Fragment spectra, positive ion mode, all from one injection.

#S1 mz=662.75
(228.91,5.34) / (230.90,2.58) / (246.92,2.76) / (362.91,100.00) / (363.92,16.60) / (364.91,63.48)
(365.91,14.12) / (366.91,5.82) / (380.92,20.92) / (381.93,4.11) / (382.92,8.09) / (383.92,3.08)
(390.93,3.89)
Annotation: Likely inorganic or metal-containing ion. Retention time: 6.1 min.

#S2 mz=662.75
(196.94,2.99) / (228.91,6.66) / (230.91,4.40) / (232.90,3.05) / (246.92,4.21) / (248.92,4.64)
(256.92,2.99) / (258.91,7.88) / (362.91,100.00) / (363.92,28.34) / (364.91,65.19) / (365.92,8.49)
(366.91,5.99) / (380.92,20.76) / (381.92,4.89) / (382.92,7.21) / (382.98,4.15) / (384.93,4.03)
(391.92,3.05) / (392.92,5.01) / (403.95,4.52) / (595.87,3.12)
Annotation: Likely inorganic or metal-containing ion. Retention time: 6.1 min.

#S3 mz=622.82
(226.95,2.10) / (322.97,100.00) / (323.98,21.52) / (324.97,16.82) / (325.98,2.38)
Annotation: Likely inorganic or metal-containing ion. Retention time: 6.1 min.

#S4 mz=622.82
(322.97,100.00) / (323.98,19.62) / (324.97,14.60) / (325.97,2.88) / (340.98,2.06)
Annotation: Likely inorganic or metal-containing ion. Retention time: 6.1 min.

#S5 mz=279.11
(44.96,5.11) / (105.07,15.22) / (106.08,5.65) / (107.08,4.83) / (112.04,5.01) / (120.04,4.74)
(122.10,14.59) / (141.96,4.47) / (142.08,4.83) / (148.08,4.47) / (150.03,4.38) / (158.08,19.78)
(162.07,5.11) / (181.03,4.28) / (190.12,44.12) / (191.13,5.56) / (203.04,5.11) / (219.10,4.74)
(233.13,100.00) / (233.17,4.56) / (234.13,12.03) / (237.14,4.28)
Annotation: Tentative composition C15H16N2NaO2+. Another ion of the same compound would help confirm this. Retention time: 2.9 min.

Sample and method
Organism: Cyanobacteria
Instrument: maXis
Preparation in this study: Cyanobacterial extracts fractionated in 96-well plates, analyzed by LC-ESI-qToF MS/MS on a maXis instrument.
Method: LC-ESI-qToF MS/MS, maXis
Study: Cyanobacteria
